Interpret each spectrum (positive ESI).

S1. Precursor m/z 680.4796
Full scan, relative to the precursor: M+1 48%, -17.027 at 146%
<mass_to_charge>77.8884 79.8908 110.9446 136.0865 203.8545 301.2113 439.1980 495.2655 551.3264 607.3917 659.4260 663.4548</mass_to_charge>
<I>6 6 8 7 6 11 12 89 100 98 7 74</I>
<ann>"" "" "" "" "" "" "" "C30H40O4P+" "" "C38H56O4P+ (C4H11N lost)" "" "C42H64O4P+ (NH3 lost)"</ann>
Result: Composition C42H67NO4P+; not identified further. Another ion of the same compound would help confirm this. RT = 18 s CE 25.

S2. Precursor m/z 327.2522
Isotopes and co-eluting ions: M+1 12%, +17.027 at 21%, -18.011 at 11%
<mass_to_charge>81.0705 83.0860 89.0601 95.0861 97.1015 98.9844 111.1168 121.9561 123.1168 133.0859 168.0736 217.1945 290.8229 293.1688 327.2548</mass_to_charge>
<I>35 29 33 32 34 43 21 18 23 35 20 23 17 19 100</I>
<ann>"C6H9+" "C6H11+" "" "C7H11+" "C7H13+" "" "C8H15+" "" "C9H15+" "" "" "C16H25+" "" "" "C19H35O4+ precursor"</ann>
Result: Composition C19H35O4+; not identified further. This scan alone may not settle the call. RT = 20 s CE 25.

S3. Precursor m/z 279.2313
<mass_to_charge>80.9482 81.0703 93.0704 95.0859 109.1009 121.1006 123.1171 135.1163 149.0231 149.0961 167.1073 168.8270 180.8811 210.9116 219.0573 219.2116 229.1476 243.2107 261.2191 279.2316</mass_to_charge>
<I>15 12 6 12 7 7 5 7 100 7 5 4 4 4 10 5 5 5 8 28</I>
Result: Composition C18H31O2+; not identified further. The spectrum may be mixed. RT = 20 s CE 25.

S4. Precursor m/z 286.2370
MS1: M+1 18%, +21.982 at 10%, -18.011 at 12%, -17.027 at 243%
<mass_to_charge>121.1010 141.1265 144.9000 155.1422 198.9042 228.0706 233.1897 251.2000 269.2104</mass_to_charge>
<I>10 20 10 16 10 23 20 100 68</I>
<ann>"C9H13+" "" "" "" "" "" "C16H25O+ (2 H2O + NH3 lost)" "C16H27O2+ (H2O + NH3 lost)" "C16H29O3+ (NH3 lost)"</ann>
Result: C16H32NO3+; most likely C16H28O3 as [M+NH4]+. No structure assigned. RT = 20 s CE 25.

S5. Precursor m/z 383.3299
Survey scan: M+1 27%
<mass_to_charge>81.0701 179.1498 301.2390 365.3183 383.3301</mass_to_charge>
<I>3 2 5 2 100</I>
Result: Composition C27H43O+; not identified further. This scan alone may not settle the call. RT = 19 s CE 25.

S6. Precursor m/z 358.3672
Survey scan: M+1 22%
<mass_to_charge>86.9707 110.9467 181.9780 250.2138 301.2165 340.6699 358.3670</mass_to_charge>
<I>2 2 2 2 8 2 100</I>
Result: Tentative composition C22H48NO2+. RT = 21 s CE 25.

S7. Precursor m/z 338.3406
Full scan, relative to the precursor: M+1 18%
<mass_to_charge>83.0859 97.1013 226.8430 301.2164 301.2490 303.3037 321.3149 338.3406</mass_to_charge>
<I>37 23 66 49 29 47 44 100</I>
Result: Composition C22H44NO+; not identified further. RT = 15 s CE 25.

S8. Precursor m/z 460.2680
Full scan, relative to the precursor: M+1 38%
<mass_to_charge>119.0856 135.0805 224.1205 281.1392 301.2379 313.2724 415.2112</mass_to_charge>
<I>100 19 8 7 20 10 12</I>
<ann>"C9H11+" "C9H11O+" "" "C15H21O5+" "C17H33O4+" "" "C24H31O6+ (C2H7N lost)"</ann>
Result: Tentative composition C26H38NO6+. This scan alone may not settle the call. RT = 14 s CE 25.

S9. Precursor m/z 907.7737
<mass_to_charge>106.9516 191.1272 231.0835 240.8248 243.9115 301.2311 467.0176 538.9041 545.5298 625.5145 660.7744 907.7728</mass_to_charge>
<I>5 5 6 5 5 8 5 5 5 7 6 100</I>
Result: Composition C57H104NaO6+; not identified further. Another ion of the same compound would help confirm this. The spectrum may be mixed. RT = 17 s CE 25.

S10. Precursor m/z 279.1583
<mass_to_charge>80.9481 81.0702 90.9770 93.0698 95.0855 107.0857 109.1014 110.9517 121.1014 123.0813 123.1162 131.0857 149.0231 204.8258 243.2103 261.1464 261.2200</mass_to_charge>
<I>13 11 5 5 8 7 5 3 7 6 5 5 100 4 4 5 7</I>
<ann>"" "C6H9+" "" "C7H9+" "C7H11+" "C8H11+" "C8H13+" "" "C9H13+" "C8H11O+" "C9H15+" "C10H11+" "C8H5O3+" "" "" "" ""</ann>
Result: C16H23O4+; most likely C16H22O4 as [M+H]+. No structure assigned. Likely class: Benzene and substituted derivatives. This scan alone may not settle the call. The spectrum may be mixed. RT = 15 s CE 25.
Possible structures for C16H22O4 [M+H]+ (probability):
Dibutyl phthalate, CCCCOC(=O)c1ccccc1C(=O)OCCCC (18%)
Octyl hydrogen phthalate, CCCCCCCCOC(=O)c1ccccc1C(=O)O (8%)
Diisobutyl phthalate, CC(C)COC(=O)c1ccccc1C(=O)OCC(C)C (7%)
MEHP, CCCCC(CC)COC(=O)c1ccccc1C(=O)O (6%)
Di-tert-butyl phthalate, CC(C)(C)OC(=O)c1ccccc1C(=O)OC(C)(C)C (4%)
other (57%)

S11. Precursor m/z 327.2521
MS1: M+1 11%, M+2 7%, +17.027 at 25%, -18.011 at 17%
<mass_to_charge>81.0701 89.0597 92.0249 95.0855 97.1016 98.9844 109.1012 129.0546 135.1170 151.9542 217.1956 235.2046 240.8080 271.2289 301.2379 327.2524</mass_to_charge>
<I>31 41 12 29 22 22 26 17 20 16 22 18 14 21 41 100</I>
<ann>"C6H9+" "" "C6H4O+•" "C7H11+" "C7H13+" "" "C8H13+" "C6H9O3+" "C10H15+" "" "C16H25+" "" "" "" "C17H33O4+ (C2H2 lost)" "C19H35O4+ precursor"</ann>
Result: Tentative composition C19H35O4+. RT = 13 s CE 25.

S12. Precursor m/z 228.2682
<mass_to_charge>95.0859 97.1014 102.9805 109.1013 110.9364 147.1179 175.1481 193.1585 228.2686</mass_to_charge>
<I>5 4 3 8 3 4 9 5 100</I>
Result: Composition C15H34N+; not identified further. This scan alone may not settle the call. The spectrum may be mixed. RT = 17 s CE 25.

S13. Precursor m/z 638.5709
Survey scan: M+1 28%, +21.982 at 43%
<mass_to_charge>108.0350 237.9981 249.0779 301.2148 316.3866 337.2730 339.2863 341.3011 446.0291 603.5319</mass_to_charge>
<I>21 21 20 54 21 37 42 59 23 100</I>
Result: Composition C39H76NO5+; not identified further. RT = 14 s CE 25.

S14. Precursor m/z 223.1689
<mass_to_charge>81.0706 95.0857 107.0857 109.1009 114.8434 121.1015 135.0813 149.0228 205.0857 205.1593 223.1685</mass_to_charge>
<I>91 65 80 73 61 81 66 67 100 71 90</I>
<ann>"C6H9+" "C7H11+" "C8H11+" "C8H13+" "" "C9H13+" "C9H11O+ (C5H12O lost)" "" "" "C14H21O+ (H2O lost)" "C14H23O2+ precursor"</ann>
Result: Composition C14H23O2+; not identified further. The spectrum may be mixed. RT = 17 s CE 25.
Possible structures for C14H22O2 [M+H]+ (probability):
C=CC1(C)CC=C(C2(O)CCC(C)C2C)O1 (16%)
(10betaH,11xi)-11-Hydroxy-13-nor-6-eremophilen-8-one, CC(O)C1=CC2(C)C(C)CCCC2CC1=O (7%)
3-ethenyl-7,9,11-trimethyl-2,4-dioxaspiro[5.5]undec-9-ene, C=CC1OCC2(CO1)C(C)C=C(C)CC2C (4%)
other (73%)

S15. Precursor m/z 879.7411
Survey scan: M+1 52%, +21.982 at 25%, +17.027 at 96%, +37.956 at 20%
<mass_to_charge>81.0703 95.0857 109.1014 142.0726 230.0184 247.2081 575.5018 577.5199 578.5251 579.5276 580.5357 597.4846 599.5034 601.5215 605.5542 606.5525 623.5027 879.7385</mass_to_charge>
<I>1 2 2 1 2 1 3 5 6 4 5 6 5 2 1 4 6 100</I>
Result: Small ions: 109.1014 C8H13+, 95.0857 C7H11+, 81.0703 C6H9+. RT = 18 s CE 25.

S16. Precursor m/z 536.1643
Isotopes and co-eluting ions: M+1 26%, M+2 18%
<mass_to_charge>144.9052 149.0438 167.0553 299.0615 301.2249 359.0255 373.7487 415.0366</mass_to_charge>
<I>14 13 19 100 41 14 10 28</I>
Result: Reads as siloxane background ion. RT = 15 s CE 25.

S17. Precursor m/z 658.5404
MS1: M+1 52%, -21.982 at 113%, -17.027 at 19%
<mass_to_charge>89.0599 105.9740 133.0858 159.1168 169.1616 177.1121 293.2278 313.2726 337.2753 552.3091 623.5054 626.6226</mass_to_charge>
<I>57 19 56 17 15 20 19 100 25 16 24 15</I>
<ann>"" "" "" "C12H15+" "" "" "C22H29+" "" "C21H37O3+" "" "C41H67O4+ (H2O + NH3 lost)" ""</ann>
Result: Composition C41H72NO5+; not identified further. Likely class: Glycerolipids. RT = 16 s CE 25.

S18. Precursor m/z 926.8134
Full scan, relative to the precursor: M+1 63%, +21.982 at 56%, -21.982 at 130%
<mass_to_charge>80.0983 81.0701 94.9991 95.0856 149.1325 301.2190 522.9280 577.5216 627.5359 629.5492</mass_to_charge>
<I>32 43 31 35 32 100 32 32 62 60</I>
<ann>"" "C6H9+" "" "C7H11+" "C11H17+" "" "" "C37H69O4+" "C41H71O4+" "C41H73O4+"</ann>
Result: Tentative composition C59H108NO6+. Likely class: Glycerolipids. RT = 17 s CE 25.

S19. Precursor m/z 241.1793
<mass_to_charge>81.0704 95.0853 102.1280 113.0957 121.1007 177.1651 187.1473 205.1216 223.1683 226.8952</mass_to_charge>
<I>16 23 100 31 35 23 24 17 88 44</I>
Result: Composition C14H25O3+; not identified further. Another ion of the same compound would help confirm this. The spectrum may be mixed. RT = 18 s CE 25.

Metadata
Organism: Mus musculus
Instrument: Thermo Q Exactive Plus Orbitrap
Genotype: wild type
Time: 3 h NAC
Treatment: 24 h fasting then N-acetylcysteine
Material: liver
Method: positive mode, reversed phase C18
Sample: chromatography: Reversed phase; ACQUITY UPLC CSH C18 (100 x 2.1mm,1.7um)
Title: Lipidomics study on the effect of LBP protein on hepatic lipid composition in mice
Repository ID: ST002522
